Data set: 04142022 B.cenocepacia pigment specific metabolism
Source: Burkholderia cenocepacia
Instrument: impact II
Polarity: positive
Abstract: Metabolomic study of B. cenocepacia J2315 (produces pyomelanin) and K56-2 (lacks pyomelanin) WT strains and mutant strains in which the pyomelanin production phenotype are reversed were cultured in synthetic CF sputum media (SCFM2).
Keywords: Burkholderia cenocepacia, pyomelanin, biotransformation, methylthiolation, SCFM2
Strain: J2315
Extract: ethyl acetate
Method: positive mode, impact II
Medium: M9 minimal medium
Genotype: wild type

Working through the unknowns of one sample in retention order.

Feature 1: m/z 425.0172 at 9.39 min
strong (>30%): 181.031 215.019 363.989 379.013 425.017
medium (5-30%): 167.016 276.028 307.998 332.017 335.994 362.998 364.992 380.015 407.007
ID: Mass differences fit H2O to 407.007, CH2O2 to 379.013.

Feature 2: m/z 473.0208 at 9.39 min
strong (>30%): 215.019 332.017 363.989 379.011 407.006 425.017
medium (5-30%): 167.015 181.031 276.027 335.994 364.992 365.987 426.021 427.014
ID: Reads as iron adduct ion (FeC14H20NO12Na+). (p = 0.61)

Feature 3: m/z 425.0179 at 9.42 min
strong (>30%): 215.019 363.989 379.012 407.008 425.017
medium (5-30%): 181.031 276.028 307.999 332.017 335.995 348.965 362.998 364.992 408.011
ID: Mass differences fit H2O to 407.008, CH2O2 to 379.012.

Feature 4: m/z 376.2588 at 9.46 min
strong (>30%): 376.259 [precursor]
medium (5-30%): 208.144 [C11H18N3O+] 209.128 [C11H17N2O2+] 218.128 [C12H16N3O+] 275.176 [C16H23N2O2+ (piece *c1cc(NC(=O)C(C)(C)C)cc(NC(=O)C(C)(C)C)c1)] 292.202 [C16H26N3O2+ (piece *Nc1cc(NC(=O)C(C)(C)C)cc(NC(=O)C(C)(C)C)c1)] 293.185 [C16H25N2O3+ loss of C5H9N] 302.186 [C17H24N3O2+ loss of C4H10O]
weak (<5%): 125.071 [C6H9N2O+] 126.054 [C6H8NO2+] 191.117 [C11H15N2O+] 210.131 219.114 303.189
ID: [M+H]+ of C21H33N3O3, probably CC(C)(C)C(=O)Nc1cc(NC(=O)C(C)(C)C)cc(NC(=O)C(C)(C)C)c1. (p = 0.71).
Chance of each structure for C21H33N3O3 [M+H]+: CC(C)(C)C(=O)Nc1cc(NC(=O)C(C)(C)C)cc(NC(=O)C(C)(C)C)c1, p=71%; other, p=29%

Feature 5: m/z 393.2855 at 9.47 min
strong (>30%): 376.259 [C21H34N3O3+ loss of NH3]
medium (5-30%): 209.128 [C11H17N2O2+] 292.202 [C16H26N3O2+] 293.185 [C16H25N2O3+] 302.187 [C19H26O3+•] 377.263
ID: Tentatively CC(C)(C)C(=O)Nc1cc(NC(=O)C(C)(C)C)cc(NC(=O)C(C)(C)C)c1 (C21H33N3O3, [M+NH4]+). (p = 0.67).
Chance of each structure for C21H33N3O3 [M+NH4]+: CC(C)(C)C(=O)Nc1cc(NC(=O)C(C)(C)C)cc(NC(=O)C(C)(C)C)c1, p=67%; N-[3,5-bis(2-methylbutanoylamino)phenyl]-2-methylbutanamide, CCC(C)C(=O)Nc1cc(NC(=O)C(C)CC)cc(NC(=O)C(C)CC)c1, p=5%; other, p=28%

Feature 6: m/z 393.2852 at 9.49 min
strong (>30%): 376.260 [C21H34N3O3+ loss of NH3]
medium (5-30%): 209.127 [C11H17N2O2+] 292.202 293.187 302.186 [C19H26O3+•] 377.262
weak (<5%): 275.174 [C16H23N2O2+] 303.190
ID: Tentatively CC(C)(C)C(=O)Nc1cc(NC(=O)C(C)(C)C)cc(NC(=O)C(C)(C)C)c1 (C21H33N3O3, [M+NH4]+). (p = 0.67).
Chance of each structure for C21H33N3O3 [M+NH4]+: CC(C)(C)C(=O)Nc1cc(NC(=O)C(C)(C)C)cc(NC(=O)C(C)(C)C)c1, p=67%; N-[3,5-bis(2-methylbutanoylamino)phenyl]-2-methylbutanamide, CCC(C)C(=O)Nc1cc(NC(=O)C(C)CC)cc(NC(=O)C(C)CC)c1, p=5%; other, p=28%

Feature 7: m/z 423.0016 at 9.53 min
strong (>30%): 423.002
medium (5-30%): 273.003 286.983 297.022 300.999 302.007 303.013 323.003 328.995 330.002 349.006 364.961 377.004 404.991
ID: Mass differences fit H2O to 404.991.

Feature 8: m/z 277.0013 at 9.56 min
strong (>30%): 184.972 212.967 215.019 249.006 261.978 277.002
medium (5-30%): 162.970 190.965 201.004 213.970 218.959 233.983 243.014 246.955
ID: Reads as inorganic or metal-containing ion. (p = 0.80)

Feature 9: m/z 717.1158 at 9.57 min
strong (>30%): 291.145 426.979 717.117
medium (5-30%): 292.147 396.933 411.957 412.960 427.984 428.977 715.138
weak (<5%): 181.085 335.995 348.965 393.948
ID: Formula candidates: C28H29O22+ (score 0.12, explains 95%).

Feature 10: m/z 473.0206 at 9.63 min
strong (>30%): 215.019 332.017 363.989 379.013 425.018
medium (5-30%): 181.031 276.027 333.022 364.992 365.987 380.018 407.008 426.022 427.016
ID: Reads as iron adduct ion (FeC14H20NO12Na+). (p = 0.61)

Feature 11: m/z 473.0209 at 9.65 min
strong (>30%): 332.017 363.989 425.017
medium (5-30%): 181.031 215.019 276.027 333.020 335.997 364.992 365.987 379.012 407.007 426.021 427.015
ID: Reads as iron adduct ion (FeC14H20NO12Na+). (p = 0.61)

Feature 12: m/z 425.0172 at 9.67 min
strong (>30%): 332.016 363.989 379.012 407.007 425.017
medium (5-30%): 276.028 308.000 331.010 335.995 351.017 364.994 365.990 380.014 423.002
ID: Mass differences fit H2O to 407.007, CH2O2 to 379.012, C2H2O3 to 351.017.

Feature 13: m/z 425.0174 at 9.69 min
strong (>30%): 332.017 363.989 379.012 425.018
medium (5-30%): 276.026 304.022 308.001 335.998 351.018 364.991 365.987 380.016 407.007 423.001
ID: Mass differences fit H2O to 407.007, CH2O2 to 379.012.

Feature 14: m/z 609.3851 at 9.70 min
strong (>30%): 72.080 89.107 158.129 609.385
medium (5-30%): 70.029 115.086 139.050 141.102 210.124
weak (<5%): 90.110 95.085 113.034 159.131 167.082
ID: Low-mass fragments fit 115.086 C5H11N2O+, 89.107 C4H13N2+, 72.080 C4H10N+, 70.029 C3H4NO+.

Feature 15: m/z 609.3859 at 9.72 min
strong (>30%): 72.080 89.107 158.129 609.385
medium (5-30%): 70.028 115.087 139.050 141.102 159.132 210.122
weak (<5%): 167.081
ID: Low-mass fragments fit 115.087 C5H11N2O+, 89.107 C4H13N2+, 72.080 C4H10N+, 70.028 C3H4NO+.

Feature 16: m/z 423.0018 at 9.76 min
strong (>30%): 423.003 [precursor]
medium (5-30%): 208.000 297.022 [C16H9O4S+] 302.005 [C15H10O3S2+•] 303.014 [C15H11O3S2+] 304.992 [C14H9O4S2+] 325.016 [C17H9O5S+ loss of CH6OS2] 331.007 [C16H11O4S2+ loss of C2H4O2S] 332.017 [C16H12O4S2+•] 358.986 [C17H11O3S3+ loss of CH2O2 + H2O] 363.990 [C16H12O4S3+•] 376.998 [C17H13O4S3+ loss of CH2O2] 379.013 [C17H15O4S3+ loss of CO2] 404.992 [C18H13O5S3+ loss of H2O]
ID: Tentative composition C18H15O6S3+. This scan alone may not settle the call. (p = 0.75)

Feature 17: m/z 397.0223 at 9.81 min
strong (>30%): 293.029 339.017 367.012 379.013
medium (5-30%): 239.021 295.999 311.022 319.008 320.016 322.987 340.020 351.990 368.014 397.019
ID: Reads as metal adduct ion. (p = 0.79)

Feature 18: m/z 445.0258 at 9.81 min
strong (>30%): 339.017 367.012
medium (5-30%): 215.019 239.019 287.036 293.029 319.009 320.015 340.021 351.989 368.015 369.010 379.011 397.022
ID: Formula candidates: C18H13N4O6S2+ (score 0.09, explains 100%).

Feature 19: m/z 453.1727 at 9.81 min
strong (>30%): 453.172 [precursor]
medium (5-30%): 195.062 [C8H12NaO4+] 281.098 [C12H18NaO6+] 367.135
weak (<5%): 141.101 196.064 282.104
ID: Tentatively CC1CC(=O)OC(C)CC(=O)OC(C)CC(=O)OC(C)CC(=O)OC(C)CC(=O)O1 (C20H30O10, [M+Na]+). (p = 0.51).
Chance of each structure for C20H30O10 [M+Na]+: CC1CC(=O)OC(C)CC(=O)OC(C)CC(=O)OC(C)CC(=O)OC(C)CC(=O)O1, p=51%; CCC1OC(=O)C(CC)OC(=O)C(CC)OC(=O)C(CC)OC(=O)C(CC)OC1=O, p=4%; other, p=45%

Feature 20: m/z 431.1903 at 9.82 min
strong (>30%): 69.033 [C4H5O+] 155.070 [C8H11O3+]
medium (5-30%): 87.044 [C4H7O2+] 156.074 173.080 [C8H13O4+] 241.106 [C12H17O5+] 259.118 [C12H19O6+]
weak (<5%): 70.036 201.003 228.998 [C8H5O8+] 345.156
ID: Tentatively CC1CC(=O)OC(C)CC(=O)OC(C)CC(=O)OC(C)CC(=O)OC(C)CC(=O)O1 (C20H30O10, [M+H]+). Class: Carboxylic acids and derivatives. (p = 0.56).
Chance of each structure for C20H30O10 [M+H]+: CC1CC(=O)OC(C)CC(=O)OC(C)CC(=O)OC(C)CC(=O)OC(C)CC(=O)O1, p=56%; other, p=44%

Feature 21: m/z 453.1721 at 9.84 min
strong (>30%): 453.172 [precursor]
medium (5-30%): 195.062 [C8H12NaO4+] 281.099 367.136
weak (<5%): 72.080 89.106 141.101 196.066 282.102 368.138
ID: Tentatively CC1CC(=O)OC(C)CC(=O)OC(C)CC(=O)OC(C)CC(=O)OC(C)CC(=O)O1 (C20H30O10, [M+Na]+). Class: Carboxylic acids and derivatives. (p = 0.51).
Chance of each structure for C20H30O10 [M+Na]+: CC1CC(=O)OC(C)CC(=O)OC(C)CC(=O)OC(C)CC(=O)OC(C)CC(=O)O1, p=51%; CCC1OC(=O)C(CC)OC(=O)C(CC)OC(=O)C(CC)OC(=O)C(CC)OC1=O, p=4%; other, p=45%

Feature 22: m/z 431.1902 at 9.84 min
strong (>30%): 69.033 [C4H5O+] 155.070 [C8H11O3+]
medium (5-30%): 87.044 [C4H7O2+] 156.073 173.081 [C8H13O4+] 241.106 [C12H17O5+] 259.117 [C12H19O6+]
weak (<5%): 70.036 242.111 327.143 345.152 [C16H25O8+ loss of C4H6O2]
ID: Tentatively CC1CC(=O)OC(C)CC(=O)OC(C)CC(=O)OC(C)CC(=O)OC(C)CC(=O)O1 (C20H30O10, [M+H]+). Class: Carboxylic acids and derivatives. (p = 0.56).
Chance of each structure for C20H30O10 [M+H]+: CC1CC(=O)OC(C)CC(=O)OC(C)CC(=O)OC(C)CC(=O)OC(C)CC(=O)O1, p=56%; other, p=44%

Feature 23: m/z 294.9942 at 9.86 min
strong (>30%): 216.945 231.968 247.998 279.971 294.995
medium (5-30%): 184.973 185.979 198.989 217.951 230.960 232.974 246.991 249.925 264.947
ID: Reads as inorganic or metal-containing ion. (p = 0.80)

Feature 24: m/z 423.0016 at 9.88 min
strong (>30%): 332.988 [C15H9O5S2+ loss of C3H6OS] 360.983 364.961 [C15H9O5S3+ loss of C3H6O] 423.002 [precursor]
medium (5-30%): 301.004 331.981 333.992 347.004 348.011 [C16H12O5S2+•] 361.985 379.984 [C16H12O5S3+•] 390.976 [C17H11O5S3+ loss of CH4O] 395.008 [C17H15O5S3+ loss of CO] 404.991 [C18H13O5S3+ loss of H2O]
ID: Ion C18H15O6S3+, likely [M+H]+ of C18H14O6S3; structure open. (p = 0.76)

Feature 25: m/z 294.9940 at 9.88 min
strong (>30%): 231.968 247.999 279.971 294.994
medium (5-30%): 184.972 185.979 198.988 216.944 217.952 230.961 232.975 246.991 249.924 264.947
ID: Reads as inorganic or metal-containing ion. (p = 0.80)

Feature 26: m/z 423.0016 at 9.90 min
strong (>30%): 332.988 360.983 364.961 [C15H9O5S3+ loss of C3H6O] 423.002 [precursor]
medium (5-30%): 301.004 331.981 333.991 347.004 348.011 [C16H12O5S2+•] 361.986 379.984 [C16H12O5S3+•] 390.976 [C17H11O5S3+ loss of CH4O] 395.007 [C17H15O5S3+ loss of CO] 404.990 [C18H13O5S3+ loss of H2O]
ID: Ion C18H15O6S3+, likely [M+H]+ of C18H14O6S3; structure open. (p = 0.76)

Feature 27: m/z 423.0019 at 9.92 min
strong (>30%): 332.989 360.984 364.961 [C15H9O5S3+ loss of C3H6O] 423.002 [precursor]
medium (5-30%): 301.002 331.981 333.992 347.003 [C16H11O5S2+ loss of C2H4OS] 348.010 [C16H12O5S2+•] 361.985 379.983 [C16H12O5S3+•] 390.975 [C17H11O5S3+ loss of CH4O] 395.006 [C17H15O5S3+ loss of CO] 404.992 [C18H13O5S3+ loss of H2O]
ID: Ion C18H15O6S3+, likely [M+H]+ of C18H14O6S3; structure open. (p = 0.76)

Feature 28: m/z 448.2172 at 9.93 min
strong (>30%): 69.033 [C4H5O+] 155.070 [C8H11O3+] 241.107 [C12H17O5+] 431.190 [C20H31O10+ loss of NH3]
medium (5-30%): 87.043 [C4H7O2+] 156.073 173.080 [C8H13O4+] 259.117 [C12H19O6+] 327.143 [C16H23O7+] 341.015 345.154 [C16H25O8+] 367.011 369.010 448.217 [precursor]
ID: Tentatively CC1CC(=O)OC(C)CC(=O)OC(C)CC(=O)OC(C)CC(=O)OC(C)CC(=O)O1 (C20H30O10, [M+NH4]+). (p = 0.61).
Chance of each structure for C20H30O10 [M+NH4]+: CC1CC(=O)OC(C)CC(=O)OC(C)CC(=O)OC(C)CC(=O)OC(C)CC(=O)O1, p=61%; other, p=39%

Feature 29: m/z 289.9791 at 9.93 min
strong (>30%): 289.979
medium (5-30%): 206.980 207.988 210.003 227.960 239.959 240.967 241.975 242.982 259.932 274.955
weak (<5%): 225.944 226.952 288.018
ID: Reads as inorganic or metal-containing ion. (p = 0.80)
